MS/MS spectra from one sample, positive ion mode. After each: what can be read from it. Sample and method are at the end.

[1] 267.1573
267.157;1.000 [C15H23O4+ (precursor)],169.085;0.164 [C9H13O3+ (C6H10O lost)],153.090;0.160 [C9H13O2+],204.137;0.160,101.059;0.156 [C5H9O2+],97.055;0.151,130.051;0.124,249.107;0.124,107.069;0.120 [C4H11O3+],249.182;0.111,130.124;0.107,187.097;0.107 [C9H15O4+ (C6H8 lost)],223.026;0.107,207.104;0.102 [C12H15O3+ (C3H8O lost)],208.134;0.102,157.100;0.098 [C12H13+],171.100;0.098 [C9H15O3+ (C6H8O lost)],174.156;0.089
Annotation: Tentative composition C15H23O4+. A better scan would help confirm this. Estimated probability 0.74. Retention 2.6 min.

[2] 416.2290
416.229;1.000 [C20H34NO8+ (precursor)],202.108;0.340 [C9H16NO4+],216.123;0.279 [C10H18NO4+],123.117;0.107 [C9H15+],217.130;0.054,159.064;0.034 [C7H11O4+],162.076;0.028 [C6H12NO4+],203.108;0.028 [C13H15O2+],228.123;0.026 [C11H18NO4+],284.189;0.023 [C15H26NO4+],133.085;0.022 [C6H13O3+],202.183;0.021,145.051;0.021 [C6H9O4+],330.135;0.019,122.112;0.018,174.046;0.018,99.046;0.017,177.115;0.016
Annotation: Tentative composition C20H34NO8+. Estimated probability 0.51. Retention 2.6 min.

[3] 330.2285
330.228;1.000 [C17H32NO5+ (precursor)],102.091;0.471 [C5H12NO+],107.050;0.081 [C7H7O+],149.099;0.064,159.067;0.061 [C7H11O4+],200.103;0.051,123.117;0.049 [C9H15+],275.125;0.049,173.096;0.043 [C12H13O+],269.135;0.043,103.098;0.041,129.053;0.038 [C6H9O3+],206.036;0.038,119.051;0.037 [C8H7O+],220.142;0.037,233.118;0.037,280.105;0.037,131.048;0.036 [C9H7O+]
Annotation: Likely formula C17H31NO5 ([M+H]+, ion C17H32NO5+). A better scan would help confirm this. Estimated probability 0.80. Retention 2.6 min.
Possible structures for C17H31NO5 [M+H]+ (probability): CCOC(=O)CCC(=O)OC1CC(C)(C)N(CCO)C(C)(C)C1 (in silico), p=0.16; CCOC(=O)CCC(=O)OC(C)N1C(C)(C)CC(O)CC1(C)C, p=0.03; none of these, p=0.81

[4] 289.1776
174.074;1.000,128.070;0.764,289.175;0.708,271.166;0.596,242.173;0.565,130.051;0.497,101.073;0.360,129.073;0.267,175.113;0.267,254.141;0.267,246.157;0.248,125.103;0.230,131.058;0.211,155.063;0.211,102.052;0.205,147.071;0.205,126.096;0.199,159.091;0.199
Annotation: Tentative composition C13H25N2O5+. A better scan would help confirm this. Retention 2.6 min.

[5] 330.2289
330.228;1.000 [C17H32NO5+ (precursor)],102.092;0.292 [C5H12NO+],123.118;0.080 [C9H15+],103.095;0.045,159.076;0.037,149.061;0.035 [C9H9O2+],176.100;0.033,128.107;0.027 [C7H14NO+],129.055;0.021 [C6H9O3+],282.196;0.013,286.187;0.013,113.064;0.011,221.068;0.011,263.197;0.011,293.201;0.011,311.172;0.011,184.158;0.011,177.059;0.010
Annotation: Likely formula C17H31NO5 ([M+H]+, ion C17H32NO5+). Class: Fatty Acyls. A better scan would help confirm this. Estimated probability 0.81. Retention 2.6 min.
Possible structures for C17H31NO5 [M+H]+ (probability): CCOC(=O)CCC(=O)OC1CC(C)(C)N(CCO)C(C)(C)C1 (in silico), p=0.16; CCOC(=O)CCC(=O)OC(C)N1C(C)(C)CC(O)CC1(C)C, p=0.03; none of these, p=0.81

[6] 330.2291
330.227;1.000 [C17H32NO5+ (precursor)],102.091;0.299 [C5H12NO+],149.059;0.139 [C9H9O2+],123.117;0.101 [C9H15+],295.156;0.077,176.104;0.059,314.195;0.058 [C16H28NO5+ (CH4 lost)],201.127;0.056 [C14H17O+],234.105;0.048,302.146;0.048,163.074;0.046 [C10H11O2+],277.140;0.046,101.027;0.045,113.061;0.041 [C6H9O2+],305.099;0.041,109.071;0.040,142.050;0.039 [C6H8NO3+],315.129;0.039
Annotation: Likely formula C17H31NO5 ([M+H]+, ion C17H32NO5+). A better scan would help confirm this. Estimated probability 0.77. Retention 2.6 min.
Possible structures for C17H31NO5 [M+H]+ (probability): CCOC(=O)CCC(=O)OC1CC(C)(C)N(CCO)C(C)(C)C1 (in silico), p=0.16; CCOC(=O)CCC(=O)OC(C)N1C(C)(C)CC(O)CC1(C)C, p=0.03; none of these, p=0.81

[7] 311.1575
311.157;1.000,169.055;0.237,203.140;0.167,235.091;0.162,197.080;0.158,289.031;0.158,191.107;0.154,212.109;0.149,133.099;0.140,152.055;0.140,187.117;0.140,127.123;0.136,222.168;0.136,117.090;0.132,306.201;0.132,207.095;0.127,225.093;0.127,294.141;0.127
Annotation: Tentative composition C13H24N2NaO5+. This ion alone may not settle the call. Retention 2.7 min.

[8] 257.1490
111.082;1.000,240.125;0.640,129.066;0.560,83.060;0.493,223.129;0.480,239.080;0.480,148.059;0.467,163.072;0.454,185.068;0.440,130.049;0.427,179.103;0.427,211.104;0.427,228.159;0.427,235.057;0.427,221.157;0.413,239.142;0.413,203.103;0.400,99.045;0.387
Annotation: Losses from the precursor: C6H6 to 179.103. Ranked ion formulas (unconfirmed): C12H21N2O4+ (score 0.90, explains 71%). If right, neutral C12H20N2O4, [M+H]+. Assuming C12H21N2O4+: main product ions: 240.125 C12H18NO4+, 239.142 C12H19N2O3+, 203.103 C8H15N2O4+, 179.103 C6H15N2O4+, 163.072 C5H11N2O4+, 148.059 C5H10NO4+, 130.049 C5H8NO3+, 129.066 C5H9N2O2+, 111.082 C7H11O+, 99.045 C5H7O2+, 83.060 C4H7N2+. Retention 2.7 min.

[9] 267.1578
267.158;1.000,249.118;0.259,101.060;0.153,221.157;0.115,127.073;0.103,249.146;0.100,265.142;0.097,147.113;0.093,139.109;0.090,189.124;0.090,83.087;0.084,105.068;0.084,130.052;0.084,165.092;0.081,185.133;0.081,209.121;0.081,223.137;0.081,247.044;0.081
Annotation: Tentative composition C15H23O4+. A better scan would help confirm this. Retention 2.7 min.

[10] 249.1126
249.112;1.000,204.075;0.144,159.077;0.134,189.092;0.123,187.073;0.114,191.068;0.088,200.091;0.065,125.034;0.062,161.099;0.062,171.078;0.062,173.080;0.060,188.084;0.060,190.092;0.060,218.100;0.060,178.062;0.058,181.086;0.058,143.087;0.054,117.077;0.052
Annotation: Tentative composition C14H17O4+. Retention 2.7 min.

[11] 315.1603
279.137;1.000 [C19H19O2+ (2 H2O lost)],211.075;0.397 [C14H11O2+],297.146;0.247 [C19H21O3+ (H2O lost)],225.091;0.216 [C15H13O2+ (C4H10O2 lost)],212.079;0.189,280.143;0.165,237.090;0.141 [C16H13O2+ (C3H10O2 lost)],132.057;0.126,226.093;0.105,199.078;0.092,241.087;0.089 [C15H13O3+ (C4H10O lost)],131.048;0.078 [C9H7O+],298.152;0.072,281.122;0.066,161.096;0.062 [C11H13O+],238.093;0.062,242.092;0.056,107.051;0.055 [C7H7O+]
Annotation: [M+H]+ of C19H22O4; a weak lead is Oc1ccc2cc1Oc1ccc(cc1)CCC(O)CC(O)CC2 or something close to it. Estimated probability 0.51. Retention 2.8 min.
Possible structures for C19H22O4 [M+H]+ (probability): Oc1ccc2cc1Oc1ccc(cc1)CCC(O)CC(O)CC2, p=0.32; Oc1ccc2cc1Oc1ccc(cc1)CCCCC(O)C(O)C2 (in silico), p=0.04; Oc1ccc2cc1Oc1ccc(cc1)C(O)CCCC(O)CC2, p=0.04; Oc1ccc2cc1Oc1ccc(cc1)C(O)CC(O)CCCC2, p=0.03; none of these, p=0.57

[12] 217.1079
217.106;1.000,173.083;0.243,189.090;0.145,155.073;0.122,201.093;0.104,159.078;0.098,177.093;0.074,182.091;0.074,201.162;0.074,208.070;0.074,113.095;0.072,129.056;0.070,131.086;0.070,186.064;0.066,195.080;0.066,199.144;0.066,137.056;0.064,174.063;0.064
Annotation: Tentative composition C9H14N4NaO+. A better scan would help confirm this. Retention 2.8 min.

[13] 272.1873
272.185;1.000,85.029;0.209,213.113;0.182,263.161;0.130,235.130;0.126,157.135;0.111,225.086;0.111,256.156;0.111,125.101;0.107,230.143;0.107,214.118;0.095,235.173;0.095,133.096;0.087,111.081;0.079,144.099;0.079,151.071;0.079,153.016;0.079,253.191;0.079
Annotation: Ion formula C14H26NO4+; adduct and structure open. A better scan would help confirm this. Retention 2.8 min.

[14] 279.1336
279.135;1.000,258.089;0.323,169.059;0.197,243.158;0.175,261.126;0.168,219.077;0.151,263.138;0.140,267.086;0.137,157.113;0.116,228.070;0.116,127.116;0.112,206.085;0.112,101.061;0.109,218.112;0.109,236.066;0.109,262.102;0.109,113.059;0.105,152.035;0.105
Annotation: Tentative composition C12H20N2NaO4+. A better scan would help confirm this. Retention 2.9 min.

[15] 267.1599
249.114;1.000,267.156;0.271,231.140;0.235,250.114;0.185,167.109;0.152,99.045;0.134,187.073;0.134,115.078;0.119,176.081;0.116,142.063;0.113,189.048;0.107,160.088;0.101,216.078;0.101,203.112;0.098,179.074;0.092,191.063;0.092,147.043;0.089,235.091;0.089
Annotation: Tentative composition C15H23O4+. A better scan would help confirm this. Some main peaks are unassigned, so the spectrum may be mixed. Retention 2.9 min.

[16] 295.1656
295.166;1.000 [C15H23N2O4+ (precursor)],139.052;0.223 [C6H7N2O2+],139.111;0.057 [C9H15O+],157.122;0.056 [C9H17O2+],140.119;0.039,151.045;0.039,121.041;0.035 [C6H5N2O+],223.078;0.032,181.027;0.029,152.045;0.028,223.173;0.027,95.047;0.026 [C6H7O+],122.040;0.026,194.078;0.026,211.077;0.026,277.154;0.026 [C15H21N2O3+ (H2O lost)],279.144;0.026,140.055;0.024
Annotation: Likely formula C15H22N2O4 ([M+H]+, ion C15H23N2O4+). A better scan would help confirm this. Estimated probability 0.79. Retention 2.9 min.

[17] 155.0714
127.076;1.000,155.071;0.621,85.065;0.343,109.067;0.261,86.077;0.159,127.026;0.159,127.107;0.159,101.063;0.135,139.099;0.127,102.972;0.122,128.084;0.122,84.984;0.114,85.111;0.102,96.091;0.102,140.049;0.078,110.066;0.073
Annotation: Ion formula C8H11O3+; adduct and structure open. A better scan would help confirm this. Retention 2.9 min.

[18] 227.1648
209.153;1.000 [C13H21O2+ (H2O lost)],127.112;0.732 [C8H15O+],227.164;0.637 [C13H23O3+ (precursor)],109.103;0.305,151.112;0.225 [C10H15O+ (C3H8O2 lost)],210.159;0.210,149.130;0.204,169.119;0.167,209.120;0.141,149.100;0.138,123.080;0.125 [C8H11O+],112.089;0.106,121.100;0.103 [C9H13+],102.093;0.096,192.148;0.096,191.146;0.093,99.081;0.090 [C6H11O+],168.149;0.090
Annotation: Tentative composition C13H23O3+. Estimated probability 0.82. Retention 3.0 min.

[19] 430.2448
430.244;1.000 [C21H36NO8+ (precursor)],216.124;0.581 [C10H18NO4+],159.065;0.150 [C7H11O4+],123.116;0.112 [C9H15+],242.142;0.094 [C12H20NO4+],176.093;0.077 [C7H14NO4+],217.126;0.069,428.270;0.059,428.723;0.053,412.221;0.050,124.124;0.049,207.144;0.047,282.085;0.047,218.126;0.046,225.036;0.046,280.107;0.044,310.126;0.044,299.212;0.043
Annotation: Likely COC(=O)CCC(=O)OCCN1C(C)(C)CC(OC(=O)CCC(=O)OC)CC1(C)C (C21H35NO8, [M+H]+). A better scan would help confirm this. Estimated probability 0.72. Retention 3.0 min.
Possible structures for C21H35NO8 [M+H]+ (probability): COC(=O)CCC(=O)OCCN1C(C)(C)CC(OC(=O)CCC(=O)OC)CC1(C)C, p=0.72; none of these, p=0.28

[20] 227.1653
209.155;1.000 [C13H21O2+ (H2O lost)],227.166;0.747 [C13H23O3+ (precursor)],127.112;0.723 [C8H15O+],210.160;0.473,151.112;0.301 [C10H15O+ (C3H8O2 lost)],173.132;0.266 [C13H17+ (3 H2O lost)],149.136;0.237,123.083;0.234,109.101;0.223 [C8H13+],99.043;0.218 [C5H7O2+],191.143;0.202 [C13H19O+ (2 H2O lost)],163.151;0.180,147.116;0.151 [C11H15+ (C2H8O3 lost)],125.099;0.142,192.149;0.142,111.083;0.140,105.070;0.113 [C8H9+],183.072;0.099
Annotation: Tentative composition C13H23O3+. Estimated probability 0.69. Retention 3.0 min.

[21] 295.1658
295.165;1.000 [C15H23N2O4+ (precursor)],139.050;0.240 [C6H7N2O2+],183.104;0.074,139.111;0.059 [C9H15O+],189.130;0.057 [C13H17O+],162.028;0.055,107.053;0.044,107.072;0.043 [C4H11O3+],202.098;0.040,95.086;0.039 [C7H11+],162.117;0.037,155.130;0.036,121.039;0.035 [C6H5N2O+],230.137;0.035 [C11H20NO4+ (C4H3N lost)],235.146;0.035 [C13H19N2O2+ (C2H4O2 lost)],259.171;0.035,160.060;0.033 [C6H10NO4+],277.155;0.033 [C15H21N2O3+ (H2O lost)]
Annotation: Likely formula C15H22N2O4 ([M+H]+, ion C15H23N2O4+). A better scan would help confirm this. Estimated probability 0.78. Retention 3.0 min.

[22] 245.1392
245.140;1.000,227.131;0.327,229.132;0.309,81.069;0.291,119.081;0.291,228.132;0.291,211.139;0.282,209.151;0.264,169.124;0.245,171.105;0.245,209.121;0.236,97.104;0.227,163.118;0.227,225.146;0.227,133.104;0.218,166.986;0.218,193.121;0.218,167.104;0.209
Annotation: Tentative composition C12H21O5+. A better scan would help confirm this. Some main peaks are unassigned, so the spectrum may be mixed. Retention 3.0 min.

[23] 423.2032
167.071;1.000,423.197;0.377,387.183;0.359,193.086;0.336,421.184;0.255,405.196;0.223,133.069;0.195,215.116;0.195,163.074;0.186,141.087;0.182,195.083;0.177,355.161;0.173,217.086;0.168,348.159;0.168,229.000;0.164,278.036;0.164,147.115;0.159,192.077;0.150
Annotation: Tentative composition C22H31O8+. Retention 3.0 min.

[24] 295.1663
295.166;1.000 [C15H23N2O4+ (precursor)],139.051;0.279 [C6H7N2O2+],155.142;0.091 [C10H19O+],259.138;0.065,122.027;0.058,205.124;0.054 [C13H17O2+ (C2H6N2O2 lost)],277.152;0.053 [C15H21N2O3+ (H2O lost)],139.108;0.040,276.161;0.031,93.073;0.031,250.170;0.031,95.051;0.030 [C6H7O+],153.083;0.030,97.065;0.029 [C6H9O+],140.063;0.029,230.155;0.029,292.311;0.029,173.150;0.028
Annotation: Likely formula C15H22N2O4 ([M+H]+, ion C15H23N2O4+). A better scan would help confirm this. Estimated probability 0.79. Retention 3.1 min.

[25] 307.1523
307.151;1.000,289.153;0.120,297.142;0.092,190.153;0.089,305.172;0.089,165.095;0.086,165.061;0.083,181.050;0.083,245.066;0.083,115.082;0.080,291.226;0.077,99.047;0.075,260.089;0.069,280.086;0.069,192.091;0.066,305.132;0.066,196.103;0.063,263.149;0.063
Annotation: Tentative composition C17H23O5+. A better scan would help confirm this. Retention 3.1 min.

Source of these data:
Sample origin: Homo sapiens
Acquired on: maXis
Preparation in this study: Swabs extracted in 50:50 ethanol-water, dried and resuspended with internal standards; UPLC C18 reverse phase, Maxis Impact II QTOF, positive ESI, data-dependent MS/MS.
Clinical group: healthy
Time: Week 11
Method: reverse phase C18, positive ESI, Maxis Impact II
Material: skin swab, armpit
Data set: Lululemon clothes study
